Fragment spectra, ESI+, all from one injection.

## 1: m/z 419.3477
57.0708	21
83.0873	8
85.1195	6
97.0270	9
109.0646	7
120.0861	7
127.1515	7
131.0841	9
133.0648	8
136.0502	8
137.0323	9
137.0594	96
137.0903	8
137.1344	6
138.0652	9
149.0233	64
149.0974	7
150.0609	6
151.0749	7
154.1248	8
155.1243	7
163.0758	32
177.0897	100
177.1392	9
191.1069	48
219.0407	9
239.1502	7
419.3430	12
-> Likely formula C27H46O3 ([M+H]+, ion C27H47O3+). Retention 1534 s.
Ranked candidates for C27H46O3 [M+H]+: 10% Cc1cc(O)cc2c1OC(C)(CCCC(C)CCCC(C)CCCC(C)CO)CC2; 90% not listed

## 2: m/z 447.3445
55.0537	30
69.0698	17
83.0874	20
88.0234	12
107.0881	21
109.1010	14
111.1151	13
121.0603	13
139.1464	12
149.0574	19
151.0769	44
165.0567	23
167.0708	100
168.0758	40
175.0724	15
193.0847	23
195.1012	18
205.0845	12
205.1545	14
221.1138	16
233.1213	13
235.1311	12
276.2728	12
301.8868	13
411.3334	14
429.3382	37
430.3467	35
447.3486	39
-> Main product ions: 429.3382 C28H45O3+, 167.0708 C9H11O3+. Best ion formula, uncertain: C28H47O4+. Retention 1535 s.

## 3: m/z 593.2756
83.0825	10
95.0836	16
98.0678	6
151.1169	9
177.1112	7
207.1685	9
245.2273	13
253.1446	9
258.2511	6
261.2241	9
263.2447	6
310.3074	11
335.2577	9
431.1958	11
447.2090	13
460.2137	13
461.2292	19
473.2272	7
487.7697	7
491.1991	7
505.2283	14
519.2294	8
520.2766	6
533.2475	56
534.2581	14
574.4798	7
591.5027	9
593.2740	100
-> Best ion formula, uncertain: C35H37N4O5+. A better scan would help confirm this. Retention 1535 s.

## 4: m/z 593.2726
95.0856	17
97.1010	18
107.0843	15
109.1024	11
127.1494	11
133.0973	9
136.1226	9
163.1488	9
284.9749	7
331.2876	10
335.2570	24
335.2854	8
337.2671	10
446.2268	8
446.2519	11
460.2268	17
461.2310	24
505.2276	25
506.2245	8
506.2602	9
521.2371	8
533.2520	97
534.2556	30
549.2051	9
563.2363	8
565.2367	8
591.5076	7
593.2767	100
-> Precursor loses C2H4O2 to 533.2520, C5H8O4 to 461.2310. Best ion formula, uncertain: C35H37N4O5+. A better scan would help confirm this. Retention 1535 s.

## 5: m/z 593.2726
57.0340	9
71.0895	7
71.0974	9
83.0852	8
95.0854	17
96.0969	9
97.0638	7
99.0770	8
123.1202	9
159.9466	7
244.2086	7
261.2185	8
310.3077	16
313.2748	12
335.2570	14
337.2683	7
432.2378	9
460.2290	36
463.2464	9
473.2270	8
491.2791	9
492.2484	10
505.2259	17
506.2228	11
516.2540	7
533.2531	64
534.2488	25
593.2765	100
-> Precursor loses C2H4O2 to 533.2531. Best ion formula, uncertain: C35H37N4O5+. A better scan would help confirm this. Retention 1536 s.

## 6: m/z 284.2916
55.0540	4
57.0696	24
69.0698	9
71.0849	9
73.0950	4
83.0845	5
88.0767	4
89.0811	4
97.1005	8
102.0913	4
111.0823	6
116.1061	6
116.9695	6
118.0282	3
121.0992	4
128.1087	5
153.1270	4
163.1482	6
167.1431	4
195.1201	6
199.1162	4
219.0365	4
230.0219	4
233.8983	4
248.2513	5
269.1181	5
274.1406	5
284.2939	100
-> Best ion formula, uncertain: C18H38NO+. Retention 1543 s.

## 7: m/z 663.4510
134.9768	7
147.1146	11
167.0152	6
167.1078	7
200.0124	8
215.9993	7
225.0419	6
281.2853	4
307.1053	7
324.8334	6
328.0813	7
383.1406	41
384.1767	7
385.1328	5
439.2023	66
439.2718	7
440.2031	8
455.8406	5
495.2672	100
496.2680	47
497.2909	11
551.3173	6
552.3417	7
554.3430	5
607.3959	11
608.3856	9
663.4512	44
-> [M+H]+ of C42H63O4P, probably Tris(2,4-di-tert-butylphenyl)phosphate, CC(C)(C)c1ccc(OP(=O)(Oc2ccc(C(C)(C)C)cc2C(C)(C)C)Oc2ccc(C(C)(C)C)cc2C(C)(C)C)c(C(C)(C)C)c1. A better scan would help confirm this. Retention 1543 s.
Ranked candidates for C42H63O4P [M+H]+: 76% Tris(2,4-di-tert-butylphenyl)phosphate, CC(C)(C)c1ccc(OP(=O)(Oc2ccc(C(C)(C)C)cc2C(C)(C)C)Oc2ccc(C(C)(C)C)cc2C(C)(C)C)c(C(C)(C)C)c1; 3% tris(3,5-ditert-butylphenyl) phosphate, CC(C)(C)c1cc(OP(=O)(Oc2cc(C(C)(C)C)cc(C(C)(C)C)c2)Oc2cc(C(C)(C)C)cc(C(C)(C)C)c2)cc(C(C)(C)C)c1; 21% not listed

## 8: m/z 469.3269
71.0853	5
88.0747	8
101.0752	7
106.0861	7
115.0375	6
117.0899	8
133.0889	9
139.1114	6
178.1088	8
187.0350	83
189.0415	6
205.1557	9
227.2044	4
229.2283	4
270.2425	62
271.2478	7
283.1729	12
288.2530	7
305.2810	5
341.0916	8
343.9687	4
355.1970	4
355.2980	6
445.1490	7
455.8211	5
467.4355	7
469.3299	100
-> Best ion formula, uncertain: C28H46NaO4+. Another ion of the same compound would help confirm this. Retention 1543 s.

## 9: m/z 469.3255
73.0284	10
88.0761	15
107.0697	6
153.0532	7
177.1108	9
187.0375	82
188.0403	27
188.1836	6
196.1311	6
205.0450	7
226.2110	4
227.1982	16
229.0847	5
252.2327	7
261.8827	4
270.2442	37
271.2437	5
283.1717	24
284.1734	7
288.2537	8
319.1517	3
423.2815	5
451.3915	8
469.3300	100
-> Ion formula C28H46NaO4+; adduct and structure open. Another ion of the same compound would help confirm this. Retention 1544 s.

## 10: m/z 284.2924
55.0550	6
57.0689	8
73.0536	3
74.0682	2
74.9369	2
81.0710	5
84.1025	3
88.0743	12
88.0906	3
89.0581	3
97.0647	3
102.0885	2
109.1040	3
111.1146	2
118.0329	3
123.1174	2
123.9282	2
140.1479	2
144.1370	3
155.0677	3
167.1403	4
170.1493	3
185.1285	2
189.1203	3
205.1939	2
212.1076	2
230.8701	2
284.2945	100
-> Best ion formula, uncertain: C18H38NO+. Retention 1544 s.

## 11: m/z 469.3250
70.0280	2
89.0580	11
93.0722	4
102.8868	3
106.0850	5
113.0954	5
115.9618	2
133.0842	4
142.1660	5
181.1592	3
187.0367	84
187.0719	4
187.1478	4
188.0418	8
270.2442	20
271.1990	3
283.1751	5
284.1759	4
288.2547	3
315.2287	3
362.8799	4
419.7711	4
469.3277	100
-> Best ion formula, uncertain: C28H46NaO4+. Another ion of the same compound would help confirm this. Retention 1544 s.

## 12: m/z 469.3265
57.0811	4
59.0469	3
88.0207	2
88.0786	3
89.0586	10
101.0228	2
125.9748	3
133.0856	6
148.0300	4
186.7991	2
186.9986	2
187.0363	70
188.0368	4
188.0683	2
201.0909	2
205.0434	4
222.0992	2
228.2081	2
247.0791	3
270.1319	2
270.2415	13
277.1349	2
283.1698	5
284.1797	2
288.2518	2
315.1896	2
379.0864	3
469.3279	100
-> Best ion formula, uncertain: C28H46NaO4+. Another ion of the same compound would help confirm this. Retention 1546 s.

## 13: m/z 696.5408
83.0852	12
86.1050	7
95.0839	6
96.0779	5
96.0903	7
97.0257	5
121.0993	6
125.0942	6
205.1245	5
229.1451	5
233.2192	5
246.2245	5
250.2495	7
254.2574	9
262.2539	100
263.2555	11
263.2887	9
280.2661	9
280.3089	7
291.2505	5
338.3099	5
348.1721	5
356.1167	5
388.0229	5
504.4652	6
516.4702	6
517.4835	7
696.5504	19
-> Probably HexCer 34:3;O2, C40H73NO8, as [M+H]+. Retention 1548 s.

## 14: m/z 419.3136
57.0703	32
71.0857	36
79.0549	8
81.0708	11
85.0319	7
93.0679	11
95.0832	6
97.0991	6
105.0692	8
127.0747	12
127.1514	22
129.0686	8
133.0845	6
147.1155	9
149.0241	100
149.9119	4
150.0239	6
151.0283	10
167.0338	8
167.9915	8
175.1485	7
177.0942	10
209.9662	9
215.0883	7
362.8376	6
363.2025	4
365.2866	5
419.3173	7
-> Likely formula C26H42O4 ([M+H]+, ion C26H43O4+). Retention 1548 s.
Ranked candidates for C26H42O4 [M+H]+: 26% Diisononyl phthalate, CC(C)CCCCCCOC(=O)c1ccccc1C(=O)OCCCCCCC(C)C; 5% Octyl decyl phthalate, CCCCCCCCCCOC(=O)c1ccccc1C(=O)OCCCCCCCC; 4% Bis(3,5,5-trimethylhexyl) phthalate, CC(CCOC(=O)c1ccccc1C(=O)OCCC(C)CC(C)(C)C)CC(C)(C)C; 65% not listed

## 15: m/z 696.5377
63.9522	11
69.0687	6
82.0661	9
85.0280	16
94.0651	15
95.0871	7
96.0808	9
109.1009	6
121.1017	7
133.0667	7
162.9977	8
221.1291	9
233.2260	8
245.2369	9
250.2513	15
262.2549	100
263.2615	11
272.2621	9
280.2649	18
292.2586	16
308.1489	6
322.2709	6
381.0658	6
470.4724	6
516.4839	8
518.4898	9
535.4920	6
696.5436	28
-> Ion formula C40H74NO8+; adduct and structure open. A better scan would help confirm this. Retention 1549 s.

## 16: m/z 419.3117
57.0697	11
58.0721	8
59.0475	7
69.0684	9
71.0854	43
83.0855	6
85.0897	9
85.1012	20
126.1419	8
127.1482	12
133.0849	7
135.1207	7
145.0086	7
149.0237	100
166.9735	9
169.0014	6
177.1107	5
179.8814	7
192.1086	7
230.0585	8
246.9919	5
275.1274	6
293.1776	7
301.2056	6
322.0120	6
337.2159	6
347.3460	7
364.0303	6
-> Likely formula C26H42O4 ([M+H]+, ion C26H43O4+). A better scan would help confirm this. Retention 1560 s.
Ranked candidates for C26H42O4 [M+H]+: 6% Diisononyl phthalate, CC(C)CCCCCCOC(=O)c1ccccc1C(=O)OCCCCCCC(C)C; 4% 2-(16-methylheptadecoxycarbonyl)benzoic acid, CC(C)CCCCCCCCCCCCCCCOC(=O)c1ccccc1C(=O)O; 3% Octyl decyl phthalate, CCCCCCCCCCOC(=O)c1ccccc1C(=O)OCCCCCCCC; 87% not listed

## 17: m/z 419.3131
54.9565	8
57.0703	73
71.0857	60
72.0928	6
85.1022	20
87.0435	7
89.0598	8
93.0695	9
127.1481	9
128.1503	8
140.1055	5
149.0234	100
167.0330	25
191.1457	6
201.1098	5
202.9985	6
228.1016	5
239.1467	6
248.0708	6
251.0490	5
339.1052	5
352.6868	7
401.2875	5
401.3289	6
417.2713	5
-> Tentative formulas, best first: C26H43O4+ (67% of fragment height). Under C26H43O4+: peaks explained: 149.0234 C8H5O3+, 57.0703 C4H9+. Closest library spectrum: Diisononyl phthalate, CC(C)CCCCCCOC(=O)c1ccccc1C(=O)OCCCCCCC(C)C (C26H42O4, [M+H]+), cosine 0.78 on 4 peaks; too weak to name it. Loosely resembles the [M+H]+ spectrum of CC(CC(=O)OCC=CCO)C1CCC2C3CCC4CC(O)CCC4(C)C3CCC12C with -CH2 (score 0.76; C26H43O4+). Retention 1561 s.

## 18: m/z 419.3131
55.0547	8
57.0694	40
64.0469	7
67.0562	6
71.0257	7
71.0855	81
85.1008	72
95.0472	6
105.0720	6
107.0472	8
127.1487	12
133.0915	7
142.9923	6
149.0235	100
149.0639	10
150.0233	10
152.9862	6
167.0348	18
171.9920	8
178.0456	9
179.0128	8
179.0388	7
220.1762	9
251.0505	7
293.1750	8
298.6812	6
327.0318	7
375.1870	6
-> Low-mass fragments fit 127.1487 C9H19+, 85.1008 C6H13+, 71.0855 C5H11+, 57.0694 C4H9+, 55.0547 C4H7+. No formula scored well. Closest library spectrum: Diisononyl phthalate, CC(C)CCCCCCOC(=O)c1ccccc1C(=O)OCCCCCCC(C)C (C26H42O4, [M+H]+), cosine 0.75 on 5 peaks; too weak to name it. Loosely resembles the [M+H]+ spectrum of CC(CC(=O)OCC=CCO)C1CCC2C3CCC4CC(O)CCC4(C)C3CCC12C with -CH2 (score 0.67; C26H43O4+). Retention 1561 s.

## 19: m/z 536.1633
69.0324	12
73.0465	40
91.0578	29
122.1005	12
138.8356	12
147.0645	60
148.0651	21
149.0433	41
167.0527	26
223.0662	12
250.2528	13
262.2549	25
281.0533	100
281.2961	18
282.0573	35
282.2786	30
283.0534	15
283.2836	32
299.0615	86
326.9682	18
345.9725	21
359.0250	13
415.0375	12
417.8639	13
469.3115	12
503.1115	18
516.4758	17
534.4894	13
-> No formula scored well. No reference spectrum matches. Retention 1568 s.

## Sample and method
Organism: Nepenthes x ventrata
MS platform: Bruker Daltonics maXis series
Preparation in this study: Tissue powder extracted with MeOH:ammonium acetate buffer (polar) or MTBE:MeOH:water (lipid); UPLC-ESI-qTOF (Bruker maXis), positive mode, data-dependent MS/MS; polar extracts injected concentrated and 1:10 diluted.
This injection: material: leaf blade; time: 72 h; treatment: fed Drosophila melanogaster; method: diluted 1:10 injection, positive mode; extract: polar (methanol buffer)
Title: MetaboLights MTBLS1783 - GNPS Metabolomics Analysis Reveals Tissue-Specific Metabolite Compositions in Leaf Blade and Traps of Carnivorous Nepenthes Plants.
